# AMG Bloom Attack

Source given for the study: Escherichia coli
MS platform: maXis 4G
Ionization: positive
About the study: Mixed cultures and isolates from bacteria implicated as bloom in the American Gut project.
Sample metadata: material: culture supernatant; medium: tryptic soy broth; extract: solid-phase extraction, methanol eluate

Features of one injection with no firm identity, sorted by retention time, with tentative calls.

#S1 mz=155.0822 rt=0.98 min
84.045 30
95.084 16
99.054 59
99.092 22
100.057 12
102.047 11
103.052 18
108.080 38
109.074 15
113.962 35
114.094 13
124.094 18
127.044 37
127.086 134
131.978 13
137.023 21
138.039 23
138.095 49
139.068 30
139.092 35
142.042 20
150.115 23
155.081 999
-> Ion formula probably C7H11N2O2+.

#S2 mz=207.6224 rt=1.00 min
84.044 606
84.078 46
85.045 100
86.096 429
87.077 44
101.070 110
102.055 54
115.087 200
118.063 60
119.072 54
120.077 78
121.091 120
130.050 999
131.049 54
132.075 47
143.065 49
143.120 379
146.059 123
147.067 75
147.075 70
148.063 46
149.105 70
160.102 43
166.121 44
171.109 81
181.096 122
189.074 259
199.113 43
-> No confident formula. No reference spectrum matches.

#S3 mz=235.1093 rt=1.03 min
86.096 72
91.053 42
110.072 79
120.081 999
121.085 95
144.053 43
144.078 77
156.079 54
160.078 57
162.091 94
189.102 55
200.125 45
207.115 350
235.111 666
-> Losses from the precursor: CO to 207.115. Fragments with one fitting formula: 120.081 C8H10N+, 86.096 C5H12N+. Candidate ion formulas, none certain: C9H19N2O3S+ (score 0.25, explains 84%). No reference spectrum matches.

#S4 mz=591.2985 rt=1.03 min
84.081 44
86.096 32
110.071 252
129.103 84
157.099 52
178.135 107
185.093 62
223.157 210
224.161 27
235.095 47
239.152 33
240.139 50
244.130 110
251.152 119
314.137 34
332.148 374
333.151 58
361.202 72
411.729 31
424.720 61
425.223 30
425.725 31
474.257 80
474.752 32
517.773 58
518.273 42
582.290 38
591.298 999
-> Fragments with one fitting formula: 86.096 C5H12N+, 84.081 C5H10N+. No confident formula. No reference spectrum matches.

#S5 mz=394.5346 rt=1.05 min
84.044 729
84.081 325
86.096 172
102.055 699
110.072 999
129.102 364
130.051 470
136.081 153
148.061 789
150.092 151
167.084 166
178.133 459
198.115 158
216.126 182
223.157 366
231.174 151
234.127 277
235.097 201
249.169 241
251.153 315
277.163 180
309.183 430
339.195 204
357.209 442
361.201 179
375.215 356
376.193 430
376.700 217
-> Fragments with one fitting formula: 102.055 C4H8NO2+, 86.096 C5H12N+, 84.081 C5H10N+, 84.044 C4H6NO+. No confident formula. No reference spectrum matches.

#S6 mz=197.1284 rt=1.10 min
83.066 28
84.046 140 C4H6NO+ loss of C6H11NO
84.079 35 C5H10N+ loss of C5H7NO2
86.098 194
98.061 56 C5H8NO+ loss of C5H9NO
98.096 29 C6H12N+ loss of C4H5NO2
102.972 30
105.068 29
110.073 280
112.112 202 C7H14N+ loss of C3H3NO2
113.074 52
116.071 342 C5H10NO2+ loss of C5H7N
117.074 70
120.078 39
124.112 70 C8H14N+ loss of C2H3NO2
125.092 193
129.066 89 C5H9N2O2+ loss of C5H8
129.103 39 C6H13N2O+ loss of C4H4O
136.086 201
139.086 68 C7H11N2O+ loss of C3H6O
153.115 36
154.072 60
155.121 29
156.077 47
167.065 30
169.132 124 C9H17N2O+ loss of CO
176.095 29
197.128 999 C10H17N2O2+ (precursor)
-> Ion formula probably C10H17N2O2+.
Ranked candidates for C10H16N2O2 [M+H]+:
Fasoracetam, O=C1CCC(C(=O)N2CCCCC2)N1, p=0.13
not listed, p=0.87

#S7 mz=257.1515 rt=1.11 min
82.065 58 C5H8N+ loss of C7H13NO4
84.046 40
86.097 240 C5H12N+ loss of C7H9NO4
100.075 265 C5H10NO+ loss of C7H11NO3
100.113 61 C6H14N+ loss of C6H7NO4
110.096 176 C7H12N+ loss of C5H9NO4
126.114 41
130.051 119 C5H8NO3+ loss of C7H13NO
155.081 48 C7H11N2O2+ loss of C5H10O2
171.115 41
193.134 64 C11H17N2O+ loss of CH2O2 + H2O
197.131 42
211.145 80 C11H19N2O2+ loss of CH2O2
229.156 999 C11H21N2O3+ loss of CO
230.161 124
239.141 76 C12H19N2O3+ loss of H2O
251.150 57
257.151 140 C12H21N2O4+ (precursor)
-> Ion formula probably C12H21N2O4+.

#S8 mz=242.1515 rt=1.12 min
84.045 143 C4H6NO+ loss of C7H14N2O2
86.097 335 C5H12N+ loss of C6H8N2O3
197.130 720 C10H17N2O2+ loss of CH3NO
198.133 70
225.125 999 C11H17N2O3+ loss of NH3
226.128 114
242.152 48
-> Tentatively CC(C)CC1NC(=O)C(CCC(N)=O)NC1=O or a related isomer (C11H19N3O3, [M+H]+). Likely class: Carboxylic acids and derivatives.
Ranked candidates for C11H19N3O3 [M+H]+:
CC(C)CC1NC(=O)C(CCC(N)=O)NC1=O, p=0.63
3-(5-butan-2-yl-3,6-dioxopiperazin-2-yl)propanamide, CCC(C)C1NC(=O)C(CCC(N)=O)NC1=O (in silico), p=0.03
not listed, p=0.34

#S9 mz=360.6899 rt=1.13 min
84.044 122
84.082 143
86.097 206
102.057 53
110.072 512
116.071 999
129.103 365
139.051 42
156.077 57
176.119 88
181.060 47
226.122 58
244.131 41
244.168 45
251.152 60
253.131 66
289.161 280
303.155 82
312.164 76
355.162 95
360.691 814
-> Fragments with one fitting formula: 116.071 C5H10NO2+, 86.097 C5H12N+, 84.082 C5H10N+, 84.044 C4H6NO+. No confident formula. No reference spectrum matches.

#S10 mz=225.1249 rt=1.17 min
84.044 494 C4H6NO+ loss of C7H11NO2
84.081 135 C5H10N+ loss of C6H7NO3
86.097 618 C5H12N+ loss of C6H5NO3
87.099 72
120.090 59
121.083 175
129.099 65
130.053 67
130.094 59
132.081 65 C9H10N+ loss of C2H7NO3
134.096 995 C9H12N+ loss of C2H5NO3
135.102 86
141.068 70
144.080 126 C10H10N+ loss of CH7NO3
151.127 72
152.148 66
157.130 59
161.107 352 C10H13N2+ loss of CH2O2 + H2O
165.105 63
177.104 77
179.118 140 C10H15N2O+ loss of CH2O2
188.071 63
194.106 59
197.128 853 C10H17N2O2+ loss of CO
207.115 69
208.113 81
213.094 63
225.124 999 C11H17N2O3+ (precursor)
-> C11H17N2O3+; most likely C11H16N2O3 as [M+H]+. No structure assigned.

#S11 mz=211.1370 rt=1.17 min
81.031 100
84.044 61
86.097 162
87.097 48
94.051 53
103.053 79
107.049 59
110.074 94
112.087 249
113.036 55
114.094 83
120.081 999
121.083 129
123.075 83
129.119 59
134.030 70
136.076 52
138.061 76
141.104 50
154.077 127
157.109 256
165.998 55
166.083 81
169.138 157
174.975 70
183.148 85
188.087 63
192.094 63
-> No confident formula. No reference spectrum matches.

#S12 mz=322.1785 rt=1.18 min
120.081 999 C8H10N+
121.085 80
219.151 835 C13H19N2O+ loss of C3H5NO3
220.154 75
223.109 789
224.112 83
247.145 235 C14H19N2O2+ loss of C2H5NO2
-> Likely Val-Phe-Gly, CC(C)C(N)C(=O)NC(Cc1ccccc1)C(=O)NCC(=O)O or a close isomer (C16H23N3O4, [M+H]+). Likely class: Polypeptides.
Ranked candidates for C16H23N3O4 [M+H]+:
Val-Phe-Gly, CC(C)C(N)C(=O)NC(Cc1ccccc1)C(=O)NCC(=O)O, p=0.79
not listed, p=0.21

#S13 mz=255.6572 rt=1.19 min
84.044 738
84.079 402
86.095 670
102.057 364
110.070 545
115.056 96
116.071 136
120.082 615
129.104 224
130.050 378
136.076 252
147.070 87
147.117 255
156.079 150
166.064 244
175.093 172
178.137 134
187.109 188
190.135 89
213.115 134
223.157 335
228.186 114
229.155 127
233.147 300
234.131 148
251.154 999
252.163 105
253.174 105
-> No confident formula. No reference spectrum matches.

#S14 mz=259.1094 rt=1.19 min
84.044 125 C4H6NO+ loss of C10H9NO2
84.080 115 C5H10N+ loss of C9H5NO3
86.096 217
91.055 139 C7H7+ loss of C7H8N2O3
110.071 121
118.064 43 C8H8N+ loss of C6H7NO3
120.052 52
120.081 999 C8H10N+ loss of C6H5NO3
121.083 57
129.106 70
130.083 43
130.108 47
132.083 49
136.078 49
144.079 40
146.059 179 C9H8NO+ loss of C5H7NO2
147.109 47
156.075 94
175.088 69
186.092 70 C12H12NO+ loss of C2H3NO2
188.072 154 C11H10NO2+ loss of C3H5NO
197.123 52
203.085 75
231.114 318 C13H15N2O2+ loss of CO
232.118 53
245.094 278
253.169 45
259.109 97 C14H15N2O3+ (precursor)
-> Ion formula probably C14H15N2O3+.

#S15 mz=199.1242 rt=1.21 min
79.052 54
105.070 999 C8H9+ loss of C5H6N2
106.074 88
153.065 59
199.124 620 C13H15N2+ (precursor)
-> The ion is C13H15N2+. A better scan would help confirm this.
Ranked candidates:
1-[(3-methylphenyl)methyl]pyridin-1-ium-2-amine, Cc1cccc(C[n+]2ccccc2N)c1 as [M]+, p=0.36
1-[(3-methylphenyl)methyl]pyridin-4-imine, Cc1cccc(Cn2ccc(=N)cc2)c1 as [M+H]+, p=0.10
1-[(2-methylphenyl)methyl]pyridin-4-imine, Cc1ccccc1Cn1ccc(=N)cc1 as [M+H]+, p=0.06
not listed, p=0.48

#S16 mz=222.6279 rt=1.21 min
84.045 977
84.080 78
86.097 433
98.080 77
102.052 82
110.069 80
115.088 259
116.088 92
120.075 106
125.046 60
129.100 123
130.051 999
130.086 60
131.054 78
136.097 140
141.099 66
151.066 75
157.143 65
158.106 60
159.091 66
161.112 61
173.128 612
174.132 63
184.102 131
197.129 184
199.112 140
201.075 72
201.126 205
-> No confident formula. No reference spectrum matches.

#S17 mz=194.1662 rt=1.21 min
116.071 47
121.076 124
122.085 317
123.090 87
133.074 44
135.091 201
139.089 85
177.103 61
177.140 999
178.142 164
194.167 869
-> Losses from the precursor: NH3 to 177.140, C3H9N to 135.091. No confident formula. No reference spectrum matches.

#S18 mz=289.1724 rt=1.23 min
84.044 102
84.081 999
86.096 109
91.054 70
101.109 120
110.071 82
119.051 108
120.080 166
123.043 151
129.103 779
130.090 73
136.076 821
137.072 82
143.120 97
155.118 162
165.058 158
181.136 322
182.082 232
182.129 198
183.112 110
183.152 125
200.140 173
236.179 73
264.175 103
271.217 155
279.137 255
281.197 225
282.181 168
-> Fragments with one fitting formula: 86.096 C5H12N+, 84.081 C5H10N+. No confident formula. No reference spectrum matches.

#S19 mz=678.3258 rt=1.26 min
147.077 108 C5H11N2O3+
165.078 64
189.078 89
190.063 242
191.063 36
193.073 86
207.089 70 C14H11N2+
217.074 110
218.058 46
235.084 864
236.087 110
244.131 406
245.136 55
294.122 163
304.107 486
305.109 101
322.118 428
323.118 51
389.198 63
407.208 76
417.193 87
435.202 321
436.207 57
678.325 999 C29H44N9O10+ (precursor)
-> Ion formula probably C29H44N9O10+.
